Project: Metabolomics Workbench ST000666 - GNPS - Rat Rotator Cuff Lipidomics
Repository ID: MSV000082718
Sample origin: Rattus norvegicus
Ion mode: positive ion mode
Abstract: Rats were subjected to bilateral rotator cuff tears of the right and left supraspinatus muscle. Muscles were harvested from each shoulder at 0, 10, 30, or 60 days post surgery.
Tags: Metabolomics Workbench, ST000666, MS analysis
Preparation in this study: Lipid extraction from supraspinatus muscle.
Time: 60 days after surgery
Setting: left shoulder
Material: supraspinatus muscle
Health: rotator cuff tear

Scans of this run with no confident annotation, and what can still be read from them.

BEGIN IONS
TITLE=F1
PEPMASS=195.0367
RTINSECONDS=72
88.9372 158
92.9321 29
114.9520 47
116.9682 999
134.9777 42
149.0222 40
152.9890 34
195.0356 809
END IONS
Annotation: Reads as inorganic or metal-containing ion. Estimated probability 0.80.

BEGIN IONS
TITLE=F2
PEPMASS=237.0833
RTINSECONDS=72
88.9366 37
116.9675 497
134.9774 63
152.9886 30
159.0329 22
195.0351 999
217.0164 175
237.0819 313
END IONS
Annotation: Reads as calcium adduct ion (CaC8H21O3S+). Estimated probability 0.93.

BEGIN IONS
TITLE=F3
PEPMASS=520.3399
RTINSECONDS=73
184.0731 772 C5H15NO4P+
494.3238 123 C24H49NO7P+ (C2H2 lost)
502.3288 43 C26H49NO6P+ (H2O lost)
520.3389 999 C26H51NO7P+ (precursor)
END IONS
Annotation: Likely the lipid LPC 18:2 (C26H50NO7P, [M+H]+). Estimated probability 0.72.

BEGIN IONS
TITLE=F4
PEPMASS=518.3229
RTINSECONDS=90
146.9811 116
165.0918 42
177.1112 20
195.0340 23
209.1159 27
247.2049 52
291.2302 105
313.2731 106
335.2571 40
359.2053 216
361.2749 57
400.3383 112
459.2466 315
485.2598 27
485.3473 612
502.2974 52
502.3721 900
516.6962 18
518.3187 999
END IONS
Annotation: The ion is C24H50NNaO7P+.

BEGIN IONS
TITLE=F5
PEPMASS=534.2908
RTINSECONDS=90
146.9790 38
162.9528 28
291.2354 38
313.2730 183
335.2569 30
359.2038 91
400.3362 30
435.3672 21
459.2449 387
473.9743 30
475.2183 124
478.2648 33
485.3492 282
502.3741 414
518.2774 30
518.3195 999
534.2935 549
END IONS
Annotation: Tentative composition C24H50KNO7P+. This scan alone may not settle the call. Much of the strong signal is not assigned to this ion.

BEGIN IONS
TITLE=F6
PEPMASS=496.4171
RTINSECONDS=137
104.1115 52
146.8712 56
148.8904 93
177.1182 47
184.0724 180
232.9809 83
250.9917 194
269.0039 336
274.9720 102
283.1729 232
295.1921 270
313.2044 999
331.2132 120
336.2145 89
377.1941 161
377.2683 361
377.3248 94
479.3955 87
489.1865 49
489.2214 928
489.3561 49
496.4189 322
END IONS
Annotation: Tentative composition C26H58NO7+. This spectrum alone may not be enough to confirm it. Much of the strong signal is not assigned to this ion.

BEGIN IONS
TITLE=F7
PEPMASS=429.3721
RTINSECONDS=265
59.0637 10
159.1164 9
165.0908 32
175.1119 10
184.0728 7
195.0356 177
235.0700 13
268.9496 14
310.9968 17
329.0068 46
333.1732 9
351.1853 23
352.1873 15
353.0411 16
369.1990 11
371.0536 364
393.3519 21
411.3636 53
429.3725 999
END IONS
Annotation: Tentative composition C29H49O2+. This spectrum alone may not be enough to confirm it.

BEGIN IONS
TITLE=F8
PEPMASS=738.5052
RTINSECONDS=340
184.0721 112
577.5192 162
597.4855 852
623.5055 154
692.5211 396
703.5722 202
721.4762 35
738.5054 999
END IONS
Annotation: Tentative composition C41H73NO8P+.

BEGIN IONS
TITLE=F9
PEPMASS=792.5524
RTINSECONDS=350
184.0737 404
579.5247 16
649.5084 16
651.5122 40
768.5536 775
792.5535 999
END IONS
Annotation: Tentative composition C45H79NO8P+.

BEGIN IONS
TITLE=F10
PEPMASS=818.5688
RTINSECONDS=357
184.0732 202 C5H15NO4P+
603.5320 197 C39H71O4+
647.5013 376
760.5718 16
788.5251 157 C45H75NO8P+ (C2H6 lost)
818.5667 999 C47H81NO8P+ (precursor)
END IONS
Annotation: Tentative composition C47H81NO8P+. Estimated probability 0.72.

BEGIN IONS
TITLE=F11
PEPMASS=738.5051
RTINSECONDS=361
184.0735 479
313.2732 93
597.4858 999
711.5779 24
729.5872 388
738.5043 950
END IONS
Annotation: The ion is C41H73NO8P+.

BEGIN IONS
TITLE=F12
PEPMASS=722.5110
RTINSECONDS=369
184.0722 270 C5H15NO4P+
185.0745 70
186.0774 42
361.2716 196 C23H37O3+
362.2408 81
484.2810 26
579.5312 999 C37H71O4+ (C4H2NO3P lost)
581.4858 54
581.5082 20
722.5117 341 C41H73NO7P+ (precursor)
END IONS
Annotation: Tentative composition C41H73NO7P+. Estimated probability 0.78.

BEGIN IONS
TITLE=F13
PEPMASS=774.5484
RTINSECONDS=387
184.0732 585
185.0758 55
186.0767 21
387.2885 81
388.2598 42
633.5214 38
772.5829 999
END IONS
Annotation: Tentative composition C45H77NO7P+.

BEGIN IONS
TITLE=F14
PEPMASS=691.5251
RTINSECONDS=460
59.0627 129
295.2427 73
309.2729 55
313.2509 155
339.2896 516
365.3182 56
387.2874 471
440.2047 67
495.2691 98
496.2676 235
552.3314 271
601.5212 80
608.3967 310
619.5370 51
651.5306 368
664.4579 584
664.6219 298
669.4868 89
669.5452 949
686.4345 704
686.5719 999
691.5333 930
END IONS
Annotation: Tentative composition C43H72NaO5+. This ion alone may not settle the call. Much of the strong signal is not assigned to this ion.

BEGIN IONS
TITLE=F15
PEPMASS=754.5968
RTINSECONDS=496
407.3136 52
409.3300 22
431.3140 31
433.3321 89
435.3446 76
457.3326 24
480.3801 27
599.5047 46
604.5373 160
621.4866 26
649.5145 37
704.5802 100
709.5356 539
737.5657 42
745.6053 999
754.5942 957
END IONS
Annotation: Tentative composition C47H80NO6+. This scan alone may not settle the call.

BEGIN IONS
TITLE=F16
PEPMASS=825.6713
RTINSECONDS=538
59.0641 25
184.0733 124 C9H12O4+•
463.3752 131
465.3916 58
485.3568 29
487.3683 32
551.5015 40 C35H67O4+
552.5015 25
577.5181 30
597.4861 60
599.4972 52 C34H67N2O6+
601.5182 41
623.4923 49
713.5613 121 C44H75NO6+•
739.5817 329
761.5814 25
767.6165 61 C49H83O6+ (C2H6N2 lost)
775.5763 81
775.6515 240 C47H87N2O6+ (C4H2 lost)
784.5660 321
784.6343 999 C48H84N2O6+•
825.6669 614 C51H89N2O6+ (precursor)
END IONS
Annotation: Tentative composition C51H89N2O6+. This ion alone may not settle the call. Estimated probability 0.88.

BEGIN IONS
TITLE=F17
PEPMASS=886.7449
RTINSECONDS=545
277.2154 17
571.4661 12
573.4857 72 C37H65O4+
575.5012 164 C37H67O4+
587.4644 65 C37H63O5+
589.4805 182 C37H65O5+
591.4942 40
597.4865 29 C39H65O4+
599.5001 52 C39H67O4+
601.5140 58
603.5314 13
613.4800 200 C39H65O5+
615.4951 65 C39H67O5+
851.7104 27 C55H95O6+ (H2O + NH3 lost)
861.7217 12
869.7207 265 C55H97O7+ (NH3 lost)
875.7392 31
879.6578 10
879.7430 504
886.7456 999 C55H100NO7+ (precursor)
END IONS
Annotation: The ion is C55H100NO7+. Likely class: Glycerolipids. Estimated probability 0.94.

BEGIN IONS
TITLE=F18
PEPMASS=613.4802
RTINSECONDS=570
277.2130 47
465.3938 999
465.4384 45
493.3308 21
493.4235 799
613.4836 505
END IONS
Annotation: Tentative formulas, best first: C34H65N2O7+ (82% of fragment height).

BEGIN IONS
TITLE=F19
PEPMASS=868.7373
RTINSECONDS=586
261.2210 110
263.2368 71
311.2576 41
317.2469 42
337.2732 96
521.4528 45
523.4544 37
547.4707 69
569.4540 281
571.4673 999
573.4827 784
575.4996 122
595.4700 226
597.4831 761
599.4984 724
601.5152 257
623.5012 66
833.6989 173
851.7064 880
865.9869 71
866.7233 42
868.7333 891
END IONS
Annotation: The ion is C55H98NO6+.

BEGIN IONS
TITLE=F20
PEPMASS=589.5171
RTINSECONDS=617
395.0684 25
523.4708 999 C33H63O4+ (C5H6 lost)
587.5009 352
589.5159 783 C38H69O4+ (precursor)
END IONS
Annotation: Tentative composition C38H69O4+. Estimated probability 0.59.

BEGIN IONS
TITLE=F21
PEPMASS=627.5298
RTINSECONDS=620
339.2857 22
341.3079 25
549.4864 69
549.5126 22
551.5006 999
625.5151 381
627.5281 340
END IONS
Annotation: Tentative formulas, best first: C36H71N2O6+ (94% of fragment height).

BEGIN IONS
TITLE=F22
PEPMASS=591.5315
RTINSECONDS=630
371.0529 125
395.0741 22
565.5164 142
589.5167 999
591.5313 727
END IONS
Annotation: Tentative formulas, best first: C38H71O4+ (62% of fragment height).

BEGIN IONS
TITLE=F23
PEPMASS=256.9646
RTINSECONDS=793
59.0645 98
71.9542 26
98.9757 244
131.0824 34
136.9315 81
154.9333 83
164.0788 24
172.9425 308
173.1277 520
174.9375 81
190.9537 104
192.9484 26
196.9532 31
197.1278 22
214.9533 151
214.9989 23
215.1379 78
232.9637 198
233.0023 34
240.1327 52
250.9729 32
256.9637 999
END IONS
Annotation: Reads as inorganic or metal-containing ion. Estimated probability 0.80.
